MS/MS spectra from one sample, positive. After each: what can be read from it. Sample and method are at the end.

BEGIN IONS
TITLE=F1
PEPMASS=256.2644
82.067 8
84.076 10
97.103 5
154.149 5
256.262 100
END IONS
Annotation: Ion formula probably C16H34NO+. RT = 415 s

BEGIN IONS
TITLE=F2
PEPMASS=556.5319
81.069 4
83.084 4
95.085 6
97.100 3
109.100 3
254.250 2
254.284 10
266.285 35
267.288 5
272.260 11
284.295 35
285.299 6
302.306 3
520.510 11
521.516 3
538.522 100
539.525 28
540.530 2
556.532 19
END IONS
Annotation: Probably Cer 34:0;O3, C34H69NO4, as [M+H]+. RT = 518 s.
Annotated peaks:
- 81.069 C6H9+
- 95.085 C7H11+
- 254.284 C17H36N+
- 266.285 C18H36N+
- 272.260 C16H34NO2+
- 284.295 C18H38NO+
- 520.510 C34H66NO2+ (2 H2O lost)
- 538.522 C34H68NO3+ (H2O lost)
- 556.532 C34H70NO4+ precursor

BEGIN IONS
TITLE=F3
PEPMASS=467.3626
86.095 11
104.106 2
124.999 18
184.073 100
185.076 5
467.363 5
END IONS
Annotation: Tentatively the lipid LSM 18:0;O2 (C23H51N2O5P, [M+H]+). RT = 242 s.
Annotated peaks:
- 86.095 C5H12N+
- 184.073 C5H15NO4P+
- 467.363 C23H52N2O5P+ precursor

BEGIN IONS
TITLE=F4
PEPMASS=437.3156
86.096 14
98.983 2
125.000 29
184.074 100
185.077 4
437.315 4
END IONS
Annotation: Tentatively the lipid LSM 16:1;O2 (C21H45N2O5P, [M+H]+). RT = 208 s.
Annotated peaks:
- 86.096 C5H12N+
- 184.074 C5H15NO4P+
- 437.315 C21H46N2O5P+ precursor

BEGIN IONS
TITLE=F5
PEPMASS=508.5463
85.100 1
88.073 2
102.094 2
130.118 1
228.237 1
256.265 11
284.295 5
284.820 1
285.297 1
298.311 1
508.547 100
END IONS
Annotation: Ranked ion formulas (unconfirmed): C34H70NO+ (48% of fragment height). RT = 577 s

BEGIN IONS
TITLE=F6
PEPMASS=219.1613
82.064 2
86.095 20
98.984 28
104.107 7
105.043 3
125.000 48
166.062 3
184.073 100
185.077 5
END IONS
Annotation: By mass alone: 86.095 C5H12N+. RT = 204 s

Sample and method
Mass spectrometer: Maxis II HD
Preparation in this study: Commercial lipid standards diluted in solvent, 5 uL injected, positive ion mode on a Maxis II HD qTOF.
Method: positive mode, Maxis II HD qTOF
Run type: standard
Data set: Lipid standards and lipid mixtures
Keywords: qTOF, Lipids
